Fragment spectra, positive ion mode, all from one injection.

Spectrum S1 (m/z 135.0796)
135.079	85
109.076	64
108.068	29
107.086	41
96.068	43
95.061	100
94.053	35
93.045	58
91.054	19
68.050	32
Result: Mass differences fit HCN to 108.068, CO to 107.086. Fragments with one fitting formula: 107.086 C8H11+, 95.061 C5H7N2+, 93.045 C5H5N2+, 91.054 C7H7+, 68.050 C4H6N+. Often a marker: 91.054 (benzyl or tropylium); isomers are possible. tR 418 s.

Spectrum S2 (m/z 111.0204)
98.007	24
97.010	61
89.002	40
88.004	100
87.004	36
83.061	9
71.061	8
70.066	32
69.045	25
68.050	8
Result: No confident match or formula. tR 414 s.

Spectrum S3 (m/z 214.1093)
214.109	39 (C11H12N5+ (precursor))
188.107	14 (C10H12N4+•)
175.099	16 (C9H11N4+)
174.091	100 (C9H10N4+•)
173.083	77 (C9H9N4+)
133.064	30 (C7H7N3+•)
132.056	39 (C7H6N3+)
100.112	15
95.086	36
91.029	14 (C5H3N2+)
Result: Tentative composition C11H12N5+. tR 442 s.

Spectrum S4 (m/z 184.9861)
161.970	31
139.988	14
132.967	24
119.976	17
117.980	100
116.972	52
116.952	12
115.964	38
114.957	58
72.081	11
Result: Reads as inorganic or metal-containing ion. A better scan would help confirm this. tR 443 s.

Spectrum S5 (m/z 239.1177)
239.118	100 (C15H15N2O+ (precursor))
198.092	9 (C13H12NO+)
160.076	6 (C10H10NO+)
147.068	25 (C9H9NO+•)
146.060	29 (C9H8NO+)
123.081	8 (C8H11O+)
118.065	8 (C8H8N+)
100.112	8
90.977	13
89.060	10
Result: Ion formula C15H15N2O+; adduct and structure open. A better scan would help confirm this. tR 426 s.

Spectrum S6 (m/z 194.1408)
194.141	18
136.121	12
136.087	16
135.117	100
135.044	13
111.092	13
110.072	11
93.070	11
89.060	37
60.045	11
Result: Ion formula C9H16N5+; adduct and structure open. This ion alone may not settle the call. tR 443 s.

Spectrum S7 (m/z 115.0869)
115.087	21 (C5H11N2O+ (precursor))
98.097	73
97.076	32 (C5H9N2+)
74.097	23
73.076	100 (C3H9N2+)
72.081	52 (C4H10N+)
70.066	41 (C4H8N+)
60.045	13 (C2H6NO+)
59.037	13
56.050	37 (C3H6N+)
Result: C5H11N2O+; most likely C5H10N2O as [M+H]+. No structure assigned. tR 433 s.

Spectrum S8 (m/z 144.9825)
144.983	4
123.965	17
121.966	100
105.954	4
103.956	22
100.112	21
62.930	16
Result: Reads as inorganic or metal-containing ion. tR 435 s.

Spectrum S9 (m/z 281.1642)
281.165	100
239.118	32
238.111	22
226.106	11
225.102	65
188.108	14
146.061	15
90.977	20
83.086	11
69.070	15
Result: Reads as metal adduct ion. tR 426 s.

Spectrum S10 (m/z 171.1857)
171.186	8 (C10H23N2+ (precursor))
132.056	7
128.144	11 (C8H18N+)
113.108	8 (C6H13N2+)
101.116	6
100.112	100 (C6H14N+)
89.071	5
86.097	8 (C5H12N+)
72.081	10 (C4H10N+)
72.045	5
Result: C10H23N2+; most likely C10H22N2 as [M+H]+. No structure assigned. tR 436 s.

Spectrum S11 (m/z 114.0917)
114.092	100 (C6H12NO+ (precursor))
97.076	21
96.081	27 (C6H10N+)
95.060	14
83.061	83
74.097	28
73.076	79
72.081	57 (C4H10N+)
70.065	39 (C4H8N+)
56.050	28 (C3H6N+)
Result: C6H12NO+; most likely C6H11NO as [M+H]+. No structure assigned. tR 421 s.

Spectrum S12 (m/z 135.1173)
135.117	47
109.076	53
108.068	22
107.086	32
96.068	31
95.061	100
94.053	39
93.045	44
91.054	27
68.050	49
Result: Tentative composition C10H15+. The call may need more than this one scan. Some main peaks are unassigned, so the spectrum may be mixed. tR 409 s.

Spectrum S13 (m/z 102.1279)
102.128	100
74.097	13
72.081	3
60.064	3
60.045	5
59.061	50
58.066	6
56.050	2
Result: Ion formula C6H16N+; adduct and structure open. tR 444 s.

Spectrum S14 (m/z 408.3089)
266.173	23 (C13H25NNaO3+)
250.178	78 (C13H25NNaO2+)
221.175	23 (C11H25O4+)
195.123	30
178.121	12 (C9H17NNaO+)
133.086	16
94.026	41 (C3H5NNaO+)
91.888	12
89.060	39
81.019	100 (CH5O4+)
Result: Tentative composition C22H43NNaO4+. tR 411 s.

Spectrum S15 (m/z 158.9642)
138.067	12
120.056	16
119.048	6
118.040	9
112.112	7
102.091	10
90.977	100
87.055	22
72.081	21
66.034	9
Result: Not annotated. tR 426 s.

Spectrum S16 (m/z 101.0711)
101.071	7 (C4H9N2O+ (precursor))
74.097	13
60.045	10 (C2H6NO+)
59.061	100 (C2H7N2+)
58.066	6 (C3H8N+)
Result: C4H9N2O+; most likely C4H8N2O as [M+H]+. No structure assigned. tR 439 s.

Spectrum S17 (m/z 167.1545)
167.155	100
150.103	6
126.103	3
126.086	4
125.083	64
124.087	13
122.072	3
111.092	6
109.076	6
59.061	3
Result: Tentative composition C10H19N2+. The call may need more than this one scan. tR 434 s.

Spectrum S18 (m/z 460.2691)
350.998	5
290.110	6
266.780	5
242.988	6
184.889	17
135.081	30 (C9H11O+)
120.089	11
119.086	100 (C9H11+)
90.977	5
87.044	6 (C4H7O2+)
Result: Tentative composition C27H34N5O2+. A better scan would help confirm this. tR 422 s.

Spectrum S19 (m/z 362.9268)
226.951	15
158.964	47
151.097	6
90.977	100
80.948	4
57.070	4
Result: Probably not a sample metabolite as such: salt cluster ion, C5H5O10Na6+. tR 424 s.

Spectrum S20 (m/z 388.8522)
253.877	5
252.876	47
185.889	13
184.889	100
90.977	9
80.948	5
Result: Reads as inorganic or metal-containing ion. tR 408 s.

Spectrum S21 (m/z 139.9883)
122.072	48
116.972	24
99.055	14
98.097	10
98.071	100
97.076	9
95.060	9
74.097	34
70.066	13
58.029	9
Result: Unknown. tR 421 s.

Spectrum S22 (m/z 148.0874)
148.087	89 (C8H10N3+ (precursor))
123.965	13
122.072	22 (C6H8N3+)
109.076	11 (C6H9N2+)
108.068	28 (C6H8N2+•)
108.056	13 (C5H6N3+)
107.061	44 (C6H7N2+)
105.070	14
67.029	100 (C3H3N2+)
66.034	19 (C4H4N+)
Result: Tentative composition C8H10N3+. tR 419 s.

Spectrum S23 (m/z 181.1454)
181.145	30 (C9H17N4+ (precursor))
139.989	30
139.123	31 (C8H15N2+)
139.098	51 (C6H11N4+)
138.103	36 (C7H12N3+)
131.975	30
123.081	76
116.972	37
113.964	100
97.076	32 (C5H9N2+)
Result: Tentative composition C9H17N4+. The call may need more than this one scan. tR 434 s.

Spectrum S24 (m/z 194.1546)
194.155	37 (C12H20NO+ (precursor))
152.144	8 (C10H18N+)
136.121	11
135.117	100 (C10H15+)
135.045	23
107.086	9 (C8H11+)
93.070	11 (C7H9+)
89.060	38
60.045	9 (C2H6NO+)
58.066	8 (C3H8N+)
Result: Tentative composition C12H20NO+. A better scan would help confirm this. tR 412 s.

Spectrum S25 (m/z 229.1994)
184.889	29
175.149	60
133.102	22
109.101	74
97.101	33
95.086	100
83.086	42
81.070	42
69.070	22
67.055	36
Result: Ion formula C13H26NO2+; adduct and structure open. What was isolated is the M+1 isotope of that ion. tR 412 s.

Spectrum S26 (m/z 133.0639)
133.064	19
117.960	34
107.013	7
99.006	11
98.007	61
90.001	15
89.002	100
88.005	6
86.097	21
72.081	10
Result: Fragments with one fitting formula: 86.097 C5H12N+, 72.081 C4H10N+. Often a marker: 86.097 (leucine or isoleucine immonium); isomers are possible. tR 407 s.

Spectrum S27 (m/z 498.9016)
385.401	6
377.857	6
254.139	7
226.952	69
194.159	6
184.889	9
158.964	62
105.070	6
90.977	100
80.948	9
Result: Probably not a sample metabolite as such: salt cluster ion, C7H3O10F6Na6+. tR 407 s.

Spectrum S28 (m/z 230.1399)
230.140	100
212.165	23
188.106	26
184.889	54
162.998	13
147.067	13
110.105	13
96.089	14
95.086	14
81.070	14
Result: Tentative composition C12H16N5+. The call may need more than this one scan. tR 431 s.

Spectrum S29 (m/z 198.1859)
198.186	30 (C12H24NO+ (precursor))
172.076	100
170.178	25
163.148	24 (C12H19+)
141.139	16
128.107	18 (C7H14NO+)
90.977	26
83.086	28 (C6H11+)
69.070	16 (C5H9+)
62.982	19
Result: C12H24NO+; most likely C12H23NO as [M+H]+. No structure assigned. tR 417 s.

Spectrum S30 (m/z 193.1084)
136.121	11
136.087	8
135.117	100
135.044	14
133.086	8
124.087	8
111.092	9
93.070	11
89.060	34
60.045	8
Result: Tentative composition C9H13N4O+. The call may need more than this one scan. Some main peaks are unassigned, so the spectrum may be mixed. tR 423 s.

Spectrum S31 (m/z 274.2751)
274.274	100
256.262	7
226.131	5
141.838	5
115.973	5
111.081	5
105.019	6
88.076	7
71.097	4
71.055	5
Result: Ion formula C16H36NO2+; adduct and structure open. A better scan would help confirm this. tR 435 s.

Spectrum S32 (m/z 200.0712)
200.071	100 (C12H10NO2+ (precursor))
173.079	11
172.076	100 (C11H10NO+)
170.178	10
161.082	8
160.075	9
144.081	8 (C10H10N+)
128.144	48
90.977	19
74.097	11
Result: Tentative composition C12H10NO2+. The call may need more than this one scan. tR 409 s.

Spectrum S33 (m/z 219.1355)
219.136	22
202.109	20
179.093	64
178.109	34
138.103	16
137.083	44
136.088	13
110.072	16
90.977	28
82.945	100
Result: Ion formula C10H15N6+; adduct and structure open. A better scan would help confirm this. Some main peaks are unassigned, so the spectrum may be mixed. tR 442 s.

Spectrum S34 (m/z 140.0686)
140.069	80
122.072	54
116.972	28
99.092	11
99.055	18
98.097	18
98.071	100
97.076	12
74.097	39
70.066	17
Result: Fragments with one fitting formula: 99.055 C4H7N2O+, 98.071 C4H8N3+, 70.066 C4H8N+. Often a marker: 70.066 (proline immonium); isomers are possible. tR 420 s.

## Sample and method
Organism or sample type: Mus musculus
Acquired on: Q Exactive
Treatment: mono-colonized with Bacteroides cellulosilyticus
Material: feces
Project: Mono-Colonized GF Reporter Mice
